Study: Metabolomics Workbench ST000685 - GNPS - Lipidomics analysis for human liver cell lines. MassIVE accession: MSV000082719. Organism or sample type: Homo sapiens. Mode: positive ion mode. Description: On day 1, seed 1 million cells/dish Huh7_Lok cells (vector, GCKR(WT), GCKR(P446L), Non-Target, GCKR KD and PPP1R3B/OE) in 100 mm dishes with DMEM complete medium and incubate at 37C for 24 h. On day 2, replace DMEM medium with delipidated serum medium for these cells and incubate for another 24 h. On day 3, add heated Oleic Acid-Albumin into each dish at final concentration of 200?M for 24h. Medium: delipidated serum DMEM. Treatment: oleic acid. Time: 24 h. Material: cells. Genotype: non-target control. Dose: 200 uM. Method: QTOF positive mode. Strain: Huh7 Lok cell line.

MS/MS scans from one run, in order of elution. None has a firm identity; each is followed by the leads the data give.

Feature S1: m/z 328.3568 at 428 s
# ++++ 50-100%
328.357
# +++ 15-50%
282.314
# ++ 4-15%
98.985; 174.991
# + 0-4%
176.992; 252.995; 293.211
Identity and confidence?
Mass differences fit C2H6O to 282.314. Best ion formula, uncertain: C21H46NO+.
Possible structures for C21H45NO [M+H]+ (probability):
N-(8-ethoxyoctyl)undecan-1-amine, CCCCCCCCCCCNCCCCCCCCOCC 0.16
not listed 0.84

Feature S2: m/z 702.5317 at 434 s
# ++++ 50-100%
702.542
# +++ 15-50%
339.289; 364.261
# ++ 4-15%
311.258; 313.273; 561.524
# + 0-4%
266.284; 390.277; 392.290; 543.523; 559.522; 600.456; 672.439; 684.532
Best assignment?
Formula candidates: C42H72NO7+ (score 0.35, explains 88%).

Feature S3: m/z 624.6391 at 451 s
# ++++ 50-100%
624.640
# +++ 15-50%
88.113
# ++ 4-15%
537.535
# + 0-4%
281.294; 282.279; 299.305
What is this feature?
Low-mass fragments fit 88.113 C5H14N+. Formula candidates: C44H82N+ (score 0.17, explains 65%).

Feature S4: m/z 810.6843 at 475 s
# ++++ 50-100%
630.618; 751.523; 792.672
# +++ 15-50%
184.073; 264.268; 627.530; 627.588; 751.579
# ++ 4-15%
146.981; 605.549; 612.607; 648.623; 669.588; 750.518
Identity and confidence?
Mass differences fit H2O to 792.672, C6H12O6 to 630.618. Fragments: 792.672 C48H90NO7+, 630.618 C42H80NO2+, 264.268 C18H34N+. Tentatively the lipid HexCer 42:2;O2 (C48H91NO8, [M+H]+).

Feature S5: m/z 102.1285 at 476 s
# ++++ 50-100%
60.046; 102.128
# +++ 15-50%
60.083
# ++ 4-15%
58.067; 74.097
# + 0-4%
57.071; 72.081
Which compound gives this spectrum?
Mass differences fit C2H4 to 74.097. Best ion formula, uncertain: C6H16N+.

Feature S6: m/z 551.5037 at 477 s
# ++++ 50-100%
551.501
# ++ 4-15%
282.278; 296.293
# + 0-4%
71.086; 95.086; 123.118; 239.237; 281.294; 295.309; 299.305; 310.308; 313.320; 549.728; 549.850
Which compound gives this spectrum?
Low-mass fragments fit 123.118 C9H15+, 95.086 C7H11+, 71.086 C5H11+.

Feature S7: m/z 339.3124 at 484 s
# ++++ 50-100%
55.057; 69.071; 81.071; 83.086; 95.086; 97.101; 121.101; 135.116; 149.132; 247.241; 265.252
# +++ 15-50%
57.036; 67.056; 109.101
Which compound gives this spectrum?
Low-mass fragments fit 135.116 C10H15+, 121.101 C9H13+, 83.086 C6H11+.

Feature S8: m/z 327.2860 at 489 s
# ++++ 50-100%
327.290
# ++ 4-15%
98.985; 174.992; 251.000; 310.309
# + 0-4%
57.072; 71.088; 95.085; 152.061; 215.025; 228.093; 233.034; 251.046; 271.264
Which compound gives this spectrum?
Low-mass fragments fit 95.085 C7H11+.

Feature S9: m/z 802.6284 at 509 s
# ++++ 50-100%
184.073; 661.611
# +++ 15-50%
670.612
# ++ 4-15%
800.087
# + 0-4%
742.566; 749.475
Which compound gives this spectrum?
Mass differences fit C2H8NO4P to 661.611. Fragment formulas: 670.612 C44H80NO3+, 661.611 C43H81O4+, 184.073 C5H15NO4P+. Best ion formula, uncertain: C45H89NO8P+. Class: Glycerophospholipids.

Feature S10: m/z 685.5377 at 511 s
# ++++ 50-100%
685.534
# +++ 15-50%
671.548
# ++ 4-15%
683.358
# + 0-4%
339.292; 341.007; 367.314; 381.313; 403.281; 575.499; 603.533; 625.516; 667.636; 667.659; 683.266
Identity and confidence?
Ion formula C41H74NaO6+; adduct and structure open. Another ion of the same compound would help confirm this.

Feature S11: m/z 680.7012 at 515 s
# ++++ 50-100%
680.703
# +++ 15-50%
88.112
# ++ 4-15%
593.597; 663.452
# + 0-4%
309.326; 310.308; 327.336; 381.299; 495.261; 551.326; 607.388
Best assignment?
Low-mass fragments fit 88.112 C5H14N+. Formula candidates: C48H90N+ (score 0.21, explains 44%).

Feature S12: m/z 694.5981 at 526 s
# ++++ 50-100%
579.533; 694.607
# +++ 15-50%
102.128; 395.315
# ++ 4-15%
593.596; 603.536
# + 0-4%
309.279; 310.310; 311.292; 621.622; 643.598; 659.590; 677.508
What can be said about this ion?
Mass differences fit C3H9NO2 to 603.536. Low-mass fragments fit 102.128 C6H16N+.

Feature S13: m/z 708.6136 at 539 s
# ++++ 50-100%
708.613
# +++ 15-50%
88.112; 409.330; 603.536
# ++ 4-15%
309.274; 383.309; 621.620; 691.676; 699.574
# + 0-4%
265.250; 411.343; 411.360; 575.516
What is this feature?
Assigned ions: 621.620 C41H81O3+, 409.330 C25H45O4+. Best ion formula, uncertain: C43H82NO6+.

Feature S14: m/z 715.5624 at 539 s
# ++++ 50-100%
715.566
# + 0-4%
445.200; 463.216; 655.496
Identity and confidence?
Ion formula C43H80KO5+; adduct and structure open. Another ion of the same compound would help confirm this.

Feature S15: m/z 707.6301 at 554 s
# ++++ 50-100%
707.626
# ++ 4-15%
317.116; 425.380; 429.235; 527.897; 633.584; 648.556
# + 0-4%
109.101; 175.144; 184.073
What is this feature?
Mass differences fit C3H9N to 648.556. Low-mass fragments fit 109.101 C8H13+.
